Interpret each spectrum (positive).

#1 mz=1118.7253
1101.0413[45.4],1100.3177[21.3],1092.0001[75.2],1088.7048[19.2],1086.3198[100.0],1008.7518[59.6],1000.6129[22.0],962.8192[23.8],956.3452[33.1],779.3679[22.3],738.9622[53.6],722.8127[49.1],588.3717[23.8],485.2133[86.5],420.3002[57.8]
Ion formula probably C60H96N9O11+. This ion alone may not settle the call. Much of the strong signal is not assigned to this ion. Eluted at 2412 s. CE 35.

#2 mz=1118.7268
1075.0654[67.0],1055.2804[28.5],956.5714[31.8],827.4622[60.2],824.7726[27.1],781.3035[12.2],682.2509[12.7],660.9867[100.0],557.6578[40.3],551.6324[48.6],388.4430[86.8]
Ion formula probably C60H96N9O11+. This ion alone may not settle the call. Much of the strong signal is not assigned to this ion. Eluted at 2413 s. CE 35.

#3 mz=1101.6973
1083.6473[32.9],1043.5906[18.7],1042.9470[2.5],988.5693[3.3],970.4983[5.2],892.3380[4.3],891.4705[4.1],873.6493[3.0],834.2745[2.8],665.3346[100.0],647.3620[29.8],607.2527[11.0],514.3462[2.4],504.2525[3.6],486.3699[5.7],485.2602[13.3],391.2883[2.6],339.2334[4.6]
Tentatively Aureobasidin A, CCC(C)C1NC(=O)C2CCCN2C(=O)C(Cc2ccccc2)N(C)C(=O)C(Cc2ccccc2)NC(=O)C(C(C)C)N(C)C(=O)C(C(C)CC)OC(=O)C(C(C)(C)O)N(C)C(=O)C(CC(C)C)NC(=O)C(C(C)C)N(C)C1=O or a related isomer (C60H92N8O11, [M+H]+). This scan alone may not settle the call. Confidence 0.52. Eluted at 2414 s. CE 35.
Possible structures for C60H92N8O11 [M+H]+ (probability): Aureobasidin A, CCC(C)C1NC(=O)C2CCCN2C(=O)C(Cc2ccccc2)N(C)C(=O)C(Cc2ccccc2)NC(=O)C(C(C)C)N(C)C(=O)C(C(C)CC)OC(=O)C(C(C)(C)O)N(C)C(=O)C(CC(C)C)NC(=O)C(C(C)C)N(C)C1=O: 0.52; CCC(C)C1OC(=O)C(C(C)(C)O)N(C)C(=O)C(CC(C)C)NC(=O)C(C(C)C)N(C)C(=O)C(CC(C)C)NC(=O)C2CCCN2C(=O)C(Cc2ccccc2)N(C)C(=O)C(Cc2ccccc2)NC(=O)C(C(C)C)N(C)C1=O: 0.09; CCC(C)C1NC(=O)C2CCCN2C(=O)C(Cc2ccccc2)N(C)C(=O)C(Cc2ccccc2)NC(=O)C(C(C)C)N(C)C(=O)C(C(C)CC)OC(=O)C(C(O)CC)N(C)C(=O)C(CC(C)C)NC(=O)C(C(C)C)N(C)C1=O: 0.05; CCC(C)C1N=C(O)C2CCCN2C(=O)C(C(O)c2ccccc2)N(C)C(=O)C(Cc2ccccc2)N=C(O)C(C(C)C)N(C)C(=O)C(C(C)CC)OC(=O)C(C(C)C)N(C)C(=O)C(CC(C)C)N=C(O)C(C(C)C)N(C)C1=O: 0.03; none of these: 0.31

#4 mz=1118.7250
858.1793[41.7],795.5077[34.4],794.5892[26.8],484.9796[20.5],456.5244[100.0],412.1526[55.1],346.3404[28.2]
Ion formula probably C60H96N9O11+. This ion alone may not settle the call. Much of the strong signal is not assigned to this ion. Eluted at 2415 s. CE 35.

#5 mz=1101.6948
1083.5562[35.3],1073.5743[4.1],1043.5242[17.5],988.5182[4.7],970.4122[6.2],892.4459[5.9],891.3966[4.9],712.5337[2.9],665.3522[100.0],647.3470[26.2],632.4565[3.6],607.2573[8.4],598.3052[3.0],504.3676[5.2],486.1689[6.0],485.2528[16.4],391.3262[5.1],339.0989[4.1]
Tentatively Aureobasidin A, CCC(C)C1NC(=O)C2CCCN2C(=O)C(Cc2ccccc2)N(C)C(=O)C(Cc2ccccc2)NC(=O)C(C(C)C)N(C)C(=O)C(C(C)CC)OC(=O)C(C(C)(C)O)N(C)C(=O)C(CC(C)C)NC(=O)C(C(C)C)N(C)C1=O or a related isomer (C60H92N8O11, [M+H]+). Confidence 0.56. Eluted at 2416 s. CE 35.
Possible structures for C60H92N8O11 [M+H]+ (probability): Aureobasidin A, CCC(C)C1NC(=O)C2CCCN2C(=O)C(Cc2ccccc2)N(C)C(=O)C(Cc2ccccc2)NC(=O)C(C(C)C)N(C)C(=O)C(C(C)CC)OC(=O)C(C(C)(C)O)N(C)C(=O)C(CC(C)C)NC(=O)C(C(C)C)N(C)C1=O: 0.56; none of these: 0.44

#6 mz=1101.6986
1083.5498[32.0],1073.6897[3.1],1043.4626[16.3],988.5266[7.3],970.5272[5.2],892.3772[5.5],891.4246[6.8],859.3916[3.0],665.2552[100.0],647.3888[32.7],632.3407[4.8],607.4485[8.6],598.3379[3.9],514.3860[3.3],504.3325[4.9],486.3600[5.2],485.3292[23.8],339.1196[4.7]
Tentatively Aureobasidin A, CCC(C)C1NC(=O)C2CCCN2C(=O)C(Cc2ccccc2)N(C)C(=O)C(Cc2ccccc2)NC(=O)C(C(C)C)N(C)C(=O)C(C(C)CC)OC(=O)C(C(C)(C)O)N(C)C(=O)C(CC(C)C)NC(=O)C(C(C)C)N(C)C1=O or a related isomer (C60H92N8O11, [M+H]+). Class: Peptidomimetics. This scan alone may not settle the call. Confidence 0.52. Eluted at 2418 s. CE 35.
Possible structures for C60H92N8O11 [M+H]+ (probability): Aureobasidin A, CCC(C)C1NC(=O)C2CCCN2C(=O)C(Cc2ccccc2)N(C)C(=O)C(Cc2ccccc2)NC(=O)C(C(C)C)N(C)C(=O)C(C(C)CC)OC(=O)C(C(C)(C)O)N(C)C(=O)C(CC(C)C)NC(=O)C(C(C)C)N(C)C1=O: 0.52; CCC(C)C1OC(=O)C(C(C)(C)O)N(C)C(=O)C(CC(C)C)NC(=O)C(C(C)C)N(C)C(=O)C(CC(C)C)NC(=O)C2CCCN2C(=O)C(Cc2ccccc2)N(C)C(=O)C(Cc2ccccc2)NC(=O)C(C(C)C)N(C)C1=O: 0.10; CCC(C)C1N=C(O)C2CCCN2C(=O)C(C(O)c2ccccc2)N(C)C(=O)C(Cc2ccccc2)N=C(O)C(C(C)C)N(C)C(=O)C(C(C)CC)OC(=O)C(C(C)C)N(C)C(=O)C(CC(C)C)N=C(O)C(C(C)C)N(C)C1=O: 0.05; CCC(C)C1NC(=O)C2CCCN2C(=O)C(Cc2ccccc2)N(C)C(=O)C(Cc2ccccc2)NC(=O)C(C(C)C)N(C)C(=O)C(C(C)CC)OC(=O)C(C(O)CC)N(C)C(=O)C(CC(C)C)NC(=O)C(C(C)C)N(C)C1=O: 0.04; CCC(C)C1NC(=O)C2CCCN2C(=O)C(Cc2ccccc2)N(C)C(=O)C(Cc2ccccc2)NC(=O)C(C(C)C)N(C)C(=O)C(C(C)CC)OC(=O)C(C(C)CO)N(C)C(=O)C(CC(C)C)NC(=O)C(C(C)C)N(C)C1=O: 0.03; none of these: 0.26
Fragment ions: 665.2552: C32H37N6O10+

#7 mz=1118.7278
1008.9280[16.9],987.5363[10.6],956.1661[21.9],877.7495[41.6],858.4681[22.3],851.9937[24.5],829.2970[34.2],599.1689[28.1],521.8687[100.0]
Ion formula probably C60H96N9O11+. This ion alone may not settle the call. Much of the strong signal is not assigned to this ion. Eluted at 2420 s. CE 35.

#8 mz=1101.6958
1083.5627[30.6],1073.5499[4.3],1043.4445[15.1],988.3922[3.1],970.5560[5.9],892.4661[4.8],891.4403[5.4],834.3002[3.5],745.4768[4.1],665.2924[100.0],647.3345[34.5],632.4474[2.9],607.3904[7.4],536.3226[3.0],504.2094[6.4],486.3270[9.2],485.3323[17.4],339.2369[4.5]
Tentatively Aureobasidin A, CCC(C)C1NC(=O)C2CCCN2C(=O)C(Cc2ccccc2)N(C)C(=O)C(Cc2ccccc2)NC(=O)C(C(C)C)N(C)C(=O)C(C(C)CC)OC(=O)C(C(C)(C)O)N(C)C(=O)C(CC(C)C)NC(=O)C(C(C)C)N(C)C1=O or a related isomer (C60H92N8O11, [M+H]+). Class: Peptidomimetics. This scan alone may not settle the call. Confidence 0.52. Eluted at 2420 s. CE 35.
Possible structures for C60H92N8O11 [M+H]+ (probability): Aureobasidin A, CCC(C)C1NC(=O)C2CCCN2C(=O)C(Cc2ccccc2)N(C)C(=O)C(Cc2ccccc2)NC(=O)C(C(C)C)N(C)C(=O)C(C(C)CC)OC(=O)C(C(C)(C)O)N(C)C(=O)C(CC(C)C)NC(=O)C(C(C)C)N(C)C1=O: 0.52; CCC(C)C1OC(=O)C(C(C)(C)O)N(C)C(=O)C(CC(C)C)NC(=O)C(C(C)C)N(C)C(=O)C(CC(C)C)NC(=O)C2CCCN2C(=O)C(Cc2ccccc2)N(C)C(=O)C(Cc2ccccc2)NC(=O)C(C(C)C)N(C)C1=O: 0.10; CCC(C)C1N=C(O)C2CCCN2C(=O)C(C(O)c2ccccc2)N(C)C(=O)C(Cc2ccccc2)N=C(O)C(C(C)C)N(C)C(=O)C(C(C)CC)OC(=O)C(C(C)C)N(C)C(=O)C(CC(C)C)N=C(O)C(C(C)C)N(C)C1=O: 0.05; CCC(C)C1NC(=O)C2CCCN2C(=O)C(Cc2ccccc2)N(C)C(=O)C(Cc2ccccc2)NC(=O)C(C(C)C)N(C)C(=O)C(C(C)CC)OC(=O)C(C(O)CC)N(C)C(=O)C(CC(C)C)NC(=O)C(C(C)C)N(C)C1=O: 0.04; CCC(C)C1NC(=O)C2CCCN2C(=O)C(Cc2ccccc2)N(C)C(=O)C(Cc2ccccc2)NC(=O)C(C(C)C)N(C)C(=O)C(C(C)CC)OC(=O)C(C(C)CO)N(C)C(=O)C(CC(C)C)NC(=O)C(C(C)C)N(C)C1=O: 0.03; none of these: 0.26

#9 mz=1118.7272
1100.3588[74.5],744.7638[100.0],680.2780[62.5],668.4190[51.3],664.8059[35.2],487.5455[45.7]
Ion formula probably C60H96N9O11+. This ion alone may not settle the call. Much of the strong signal is not assigned to this ion. Eluted at 2421 s. CE 35.

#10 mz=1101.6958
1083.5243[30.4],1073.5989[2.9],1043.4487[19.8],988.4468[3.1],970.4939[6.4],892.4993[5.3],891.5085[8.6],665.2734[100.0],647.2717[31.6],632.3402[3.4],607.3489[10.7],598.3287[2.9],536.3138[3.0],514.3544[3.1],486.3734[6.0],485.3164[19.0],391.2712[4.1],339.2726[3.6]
Tentatively Aureobasidin A, CCC(C)C1NC(=O)C2CCCN2C(=O)C(Cc2ccccc2)N(C)C(=O)C(Cc2ccccc2)NC(=O)C(C(C)C)N(C)C(=O)C(C(C)CC)OC(=O)C(C(C)(C)O)N(C)C(=O)C(CC(C)C)NC(=O)C(C(C)C)N(C)C1=O or a related isomer (C60H92N8O11, [M+H]+). Confidence 0.56. Eluted at 2422 s. CE 35.
Possible structures for C60H92N8O11 [M+H]+ (probability): Aureobasidin A, CCC(C)C1NC(=O)C2CCCN2C(=O)C(Cc2ccccc2)N(C)C(=O)C(Cc2ccccc2)NC(=O)C(C(C)C)N(C)C(=O)C(C(C)CC)OC(=O)C(C(C)(C)O)N(C)C(=O)C(CC(C)C)NC(=O)C(C(C)C)N(C)C1=O: 0.56; CCC(C)C1OC(=O)C(C(C)(C)O)N(C)C(=O)C(CC(C)C)NC(=O)C(C(C)C)N(C)C(=O)C(CC(C)C)NC(=O)C2CCCN2C(=O)C(Cc2ccccc2)N(C)C(=O)C(Cc2ccccc2)NC(=O)C(C(C)C)N(C)C1=O: 0.08; none of these: 0.36
Fragment ions: 891.5085: C49H71N4O11+; 892.4993: C48H70N5O11+

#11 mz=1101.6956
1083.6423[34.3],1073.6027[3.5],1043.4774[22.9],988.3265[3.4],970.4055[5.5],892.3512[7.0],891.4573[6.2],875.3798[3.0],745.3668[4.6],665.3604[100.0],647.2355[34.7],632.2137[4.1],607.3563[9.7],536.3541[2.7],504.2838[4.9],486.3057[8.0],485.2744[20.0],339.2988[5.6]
Tentatively Aureobasidin A, CCC(C)C1NC(=O)C2CCCN2C(=O)C(Cc2ccccc2)N(C)C(=O)C(Cc2ccccc2)NC(=O)C(C(C)C)N(C)C(=O)C(C(C)CC)OC(=O)C(C(C)(C)O)N(C)C(=O)C(CC(C)C)NC(=O)C(C(C)C)N(C)C1=O or a related isomer (C60H92N8O11, [M+H]+). This scan alone may not settle the call. Confidence 0.52. Eluted at 2424 s. CE 35.
Possible structures for C60H92N8O11 [M+H]+ (probability): Aureobasidin A, CCC(C)C1NC(=O)C2CCCN2C(=O)C(Cc2ccccc2)N(C)C(=O)C(Cc2ccccc2)NC(=O)C(C(C)C)N(C)C(=O)C(C(C)CC)OC(=O)C(C(C)(C)O)N(C)C(=O)C(CC(C)C)NC(=O)C(C(C)C)N(C)C1=O: 0.52; CCC(C)C1OC(=O)C(C(C)(C)O)N(C)C(=O)C(CC(C)C)NC(=O)C(C(C)C)N(C)C(=O)C(CC(C)C)NC(=O)C2CCCN2C(=O)C(Cc2ccccc2)N(C)C(=O)C(Cc2ccccc2)NC(=O)C(C(C)C)N(C)C1=O: 0.07; none of these: 0.41
Fragment ions: 647.2355: C33H35N4O10+; 891.4573: C45H63N8O11+

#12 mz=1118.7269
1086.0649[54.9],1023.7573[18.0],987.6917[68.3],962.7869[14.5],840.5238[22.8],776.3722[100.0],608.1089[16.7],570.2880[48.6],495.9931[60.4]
Ion formula probably C60H96N9O11+. This ion alone may not settle the call. Confidence 0.80. Eluted at 2424 s. CE 35.

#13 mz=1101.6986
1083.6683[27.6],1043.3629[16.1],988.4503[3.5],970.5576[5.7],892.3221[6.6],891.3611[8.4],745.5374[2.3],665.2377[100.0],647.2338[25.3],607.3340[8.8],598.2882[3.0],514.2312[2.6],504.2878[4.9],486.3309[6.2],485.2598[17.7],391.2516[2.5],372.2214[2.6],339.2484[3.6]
Tentatively Aureobasidin A, CCC(C)C1NC(=O)C2CCCN2C(=O)C(Cc2ccccc2)N(C)C(=O)C(Cc2ccccc2)NC(=O)C(C(C)C)N(C)C(=O)C(C(C)CC)OC(=O)C(C(C)(C)O)N(C)C(=O)C(CC(C)C)NC(=O)C(C(C)C)N(C)C1=O or a related isomer (C60H92N8O11, [M+H]+). This scan alone may not settle the call. Confidence 0.52. Eluted at 2425 s. CE 35.
Possible structures for C60H92N8O11 [M+H]+ (probability): Aureobasidin A, CCC(C)C1NC(=O)C2CCCN2C(=O)C(Cc2ccccc2)N(C)C(=O)C(Cc2ccccc2)NC(=O)C(C(C)C)N(C)C(=O)C(C(C)CC)OC(=O)C(C(C)(C)O)N(C)C(=O)C(CC(C)C)NC(=O)C(C(C)C)N(C)C1=O: 0.52; CCC(C)C1OC(=O)C(C(C)(C)O)N(C)C(=O)C(CC(C)C)NC(=O)C(C(C)C)N(C)C(=O)C(CC(C)C)NC(=O)C2CCCN2C(=O)C(Cc2ccccc2)N(C)C(=O)C(Cc2ccccc2)NC(=O)C(C(C)C)N(C)C1=O: 0.09; CCC(C)C1NC(=O)C2CCCN2C(=O)C(Cc2ccccc2)N(C)C(=O)C(Cc2ccccc2)NC(=O)C(C(C)C)N(C)C(=O)C(C(C)CC)OC(=O)C(C(O)CC)N(C)C(=O)C(CC(C)C)NC(=O)C(C(C)C)N(C)C1=O: 0.05; CCC(C)C1N=C(O)C2CCCN2C(=O)C(C(O)c2ccccc2)N(C)C(=O)C(Cc2ccccc2)N=C(O)C(C(C)C)N(C)C(=O)C(C(C)CC)OC(=O)C(C(C)C)N(C)C(=O)C(CC(C)C)N=C(O)C(C(C)C)N(C)C1=O: 0.03; CCC(C)C1NC(=O)C2CCCN2C(=O)C(Cc2ccccc2)N(C)C(=O)C(Cc2ccccc2)NC(=O)C(C(C)C)N(C)C(=O)C(C(C)CC)OC(=O)C(C(C)(C)O)N(C)C(=O)C(C(C)CC)NC(=O)C(C(C)C)N(C)C1=O: 0.03; none of these: 0.28
Fragment ions: 647.2338: C33H35N4O10+; 665.2377: C30H33N8O10+

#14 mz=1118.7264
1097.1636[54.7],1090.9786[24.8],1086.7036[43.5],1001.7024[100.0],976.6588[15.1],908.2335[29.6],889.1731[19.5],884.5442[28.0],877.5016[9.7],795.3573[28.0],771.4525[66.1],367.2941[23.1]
Ion formula probably C60H96N9O11+. This ion alone may not settle the call. Eluted at 2425 s. CE 35.

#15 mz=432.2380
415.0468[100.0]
Ion formula probably C24H34NO6+. This scan alone may not settle the call. Much of the strong signal is not assigned to this ion. Eluted at 2427 s. CE 35.

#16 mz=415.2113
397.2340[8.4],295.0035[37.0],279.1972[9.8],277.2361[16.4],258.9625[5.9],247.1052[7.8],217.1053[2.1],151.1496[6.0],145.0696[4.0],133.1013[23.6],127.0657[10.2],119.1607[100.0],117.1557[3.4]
Ion formula probably C24H31O6+. This ion alone may not settle the call. Much of the strong signal is not assigned to this ion. Eluted at 2427 s. CE 35.

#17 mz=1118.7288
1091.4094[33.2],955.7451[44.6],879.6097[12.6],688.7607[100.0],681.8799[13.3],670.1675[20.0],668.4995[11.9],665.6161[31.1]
Ion formula probably C60H96N9O11+. This ion alone may not settle the call. Much of the strong signal is not assigned to this ion. Eluted at 2428 s. CE 35.

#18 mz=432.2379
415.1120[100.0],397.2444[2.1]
Ion formula probably C24H34NO6+. This scan alone may not settle the call. Much of the strong signal is not assigned to this ion. Eluted at 2429 s. CE 35.

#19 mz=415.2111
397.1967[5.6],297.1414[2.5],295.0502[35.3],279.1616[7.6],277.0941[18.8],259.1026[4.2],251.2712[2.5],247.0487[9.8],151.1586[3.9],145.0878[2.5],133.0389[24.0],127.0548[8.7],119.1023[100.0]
Ion formula probably C24H31O6+. This ion alone may not settle the call. Much of the strong signal is not assigned to this ion. Eluted at 2429 s. CE 35.

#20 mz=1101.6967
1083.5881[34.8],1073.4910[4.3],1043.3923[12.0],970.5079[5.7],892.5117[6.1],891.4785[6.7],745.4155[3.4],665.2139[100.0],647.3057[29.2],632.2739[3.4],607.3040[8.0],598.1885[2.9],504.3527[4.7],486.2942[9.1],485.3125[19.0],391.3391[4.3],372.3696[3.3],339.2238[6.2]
Tentatively Aureobasidin A, CCC(C)C1NC(=O)C2CCCN2C(=O)C(Cc2ccccc2)N(C)C(=O)C(Cc2ccccc2)NC(=O)C(C(C)C)N(C)C(=O)C(C(C)CC)OC(=O)C(C(C)(C)O)N(C)C(=O)C(CC(C)C)NC(=O)C(C(C)C)N(C)C1=O or a related isomer (C60H92N8O11, [M+H]+). Class: Peptidomimetics. This scan alone may not settle the call. Confidence 0.52. Eluted at 2429 s. CE 35.
Possible structures for C60H92N8O11 [M+H]+ (probability): Aureobasidin A, CCC(C)C1NC(=O)C2CCCN2C(=O)C(Cc2ccccc2)N(C)C(=O)C(Cc2ccccc2)NC(=O)C(C(C)C)N(C)C(=O)C(C(C)CC)OC(=O)C(C(C)(C)O)N(C)C(=O)C(CC(C)C)NC(=O)C(C(C)C)N(C)C1=O: 0.52; CCC(C)C1OC(=O)C(C(C)(C)O)N(C)C(=O)C(CC(C)C)NC(=O)C(C(C)C)N(C)C(=O)C(CC(C)C)NC(=O)C2CCCN2C(=O)C(Cc2ccccc2)N(C)C(=O)C(Cc2ccccc2)NC(=O)C(C(C)C)N(C)C1=O: 0.09; CCC(C)C1NC(=O)C2CCCN2C(=O)C(Cc2ccccc2)N(C)C(=O)C(Cc2ccccc2)NC(=O)C(C(C)C)N(C)C(=O)C(C(C)CC)OC(=O)C(C(O)CC)N(C)C(=O)C(CC(C)C)NC(=O)C(C(C)C)N(C)C1=O: 0.05; CCC(C)C1N=C(O)C2CCCN2C(=O)C(C(O)c2ccccc2)N(C)C(=O)C(Cc2ccccc2)N=C(O)C(C(C)C)N(C)C(=O)C(C(C)CC)OC(=O)C(C(C)C)N(C)C(=O)C(CC(C)C)N=C(O)C(C(C)C)N(C)C1=O: 0.03; CCC(C)C1NC(=O)C2CCCN2C(=O)C(Cc2ccccc2)N(C)C(=O)C(Cc2ccccc2)NC(=O)C(C(C)C)N(C)C(=O)C(C(C)CC)OC(=O)C(C(C)(C)O)N(C)C(=O)C(C(C)CC)NC(=O)C(C(C)C)N(C)C1=O: 0.03; none of these: 0.28
Fragment ions: 665.2139: C31H33N6O11+; 891.4785: C47H67N6O11+

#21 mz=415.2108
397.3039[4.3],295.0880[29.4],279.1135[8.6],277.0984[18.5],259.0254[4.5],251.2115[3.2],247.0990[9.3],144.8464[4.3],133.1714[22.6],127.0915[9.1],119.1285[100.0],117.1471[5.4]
Ion formula probably C24H31O6+. This ion alone may not settle the call. Much of the strong signal is not assigned to this ion. Eluted at 2430 s. CE 35.

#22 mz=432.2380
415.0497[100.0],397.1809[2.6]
Ion formula probably C24H34NO6+. This scan alone may not settle the call. Much of the strong signal is not assigned to this ion. Eluted at 2432 s. CE 35.

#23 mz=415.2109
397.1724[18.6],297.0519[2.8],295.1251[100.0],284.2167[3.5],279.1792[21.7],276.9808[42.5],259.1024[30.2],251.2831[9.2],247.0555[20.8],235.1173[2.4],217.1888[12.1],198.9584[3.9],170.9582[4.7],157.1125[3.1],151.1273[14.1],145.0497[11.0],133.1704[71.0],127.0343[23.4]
Ion formula probably C24H31O6+. This ion alone may not settle the call. Much of the strong signal is not assigned to this ion. Eluted at 2434 s. CE 35.

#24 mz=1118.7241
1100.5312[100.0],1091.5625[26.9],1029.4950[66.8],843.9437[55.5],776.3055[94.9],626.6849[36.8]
Ion formula probably C60H96N9O11+. This ion alone may not settle the call. Much of the strong signal is not assigned to this ion. Eluted at 2435 s. CE 35.

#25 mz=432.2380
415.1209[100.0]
Ion formula probably C24H34NO6+. This scan alone may not settle the call. Much of the strong signal is not assigned to this ion. Eluted at 2436 s. CE 35.

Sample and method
Organism listed for the study: Brassica oleracea var. capitata
MS platform: LTQ-FT (Thermo Fisher Scientific)
Sample: organism: Brassica oleracea var. capitata; tissue: leaf; cultivar: YR Tenkuu
Data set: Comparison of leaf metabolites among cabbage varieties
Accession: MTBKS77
